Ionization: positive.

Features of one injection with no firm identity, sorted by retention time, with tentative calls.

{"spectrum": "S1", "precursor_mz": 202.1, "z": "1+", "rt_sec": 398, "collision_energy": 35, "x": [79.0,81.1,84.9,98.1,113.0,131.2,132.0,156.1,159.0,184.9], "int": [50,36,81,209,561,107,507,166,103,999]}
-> Tentative composition C9H16NO2S+. The call may need more than this one scan.

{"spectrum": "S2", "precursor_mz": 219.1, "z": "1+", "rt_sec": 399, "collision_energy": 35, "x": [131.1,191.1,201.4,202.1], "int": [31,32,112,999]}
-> Tentative composition C13H19N2O+. The call may need more than this one scan.

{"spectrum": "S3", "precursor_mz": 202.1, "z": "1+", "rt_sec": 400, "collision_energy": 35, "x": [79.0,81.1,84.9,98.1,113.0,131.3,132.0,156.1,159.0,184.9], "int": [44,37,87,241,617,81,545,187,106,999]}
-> Tentative composition C9H16NO2S+. The call may need more than this one scan.

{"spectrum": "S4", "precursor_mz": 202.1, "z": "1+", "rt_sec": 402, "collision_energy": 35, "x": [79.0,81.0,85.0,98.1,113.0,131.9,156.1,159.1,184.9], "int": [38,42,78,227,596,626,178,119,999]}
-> Tentative composition C9H16NO2S+. The call may need more than this one scan.

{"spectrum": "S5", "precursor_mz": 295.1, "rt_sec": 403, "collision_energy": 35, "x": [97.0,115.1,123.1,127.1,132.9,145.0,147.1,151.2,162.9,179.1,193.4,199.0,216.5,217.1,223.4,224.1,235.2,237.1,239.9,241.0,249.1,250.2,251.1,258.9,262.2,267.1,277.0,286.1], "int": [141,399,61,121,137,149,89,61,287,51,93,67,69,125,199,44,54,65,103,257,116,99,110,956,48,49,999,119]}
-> Tentative composition C11H19O9+. The call may need more than this one scan.

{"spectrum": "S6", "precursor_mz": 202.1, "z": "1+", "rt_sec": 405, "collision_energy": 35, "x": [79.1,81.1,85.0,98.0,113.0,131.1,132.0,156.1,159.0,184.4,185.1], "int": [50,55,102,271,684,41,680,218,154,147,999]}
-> Tentative composition C9H16NO2S+. The call may need more than this one scan.

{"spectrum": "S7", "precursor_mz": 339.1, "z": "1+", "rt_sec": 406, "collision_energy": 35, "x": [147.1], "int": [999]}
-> Tentative composition C16H19O8+. The call may need more than this one scan.

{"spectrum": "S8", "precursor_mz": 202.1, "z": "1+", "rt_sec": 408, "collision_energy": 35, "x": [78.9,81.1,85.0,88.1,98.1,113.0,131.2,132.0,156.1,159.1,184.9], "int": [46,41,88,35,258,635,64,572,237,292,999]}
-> Tentative composition C9H16NO2S+. The call may need more than this one scan.
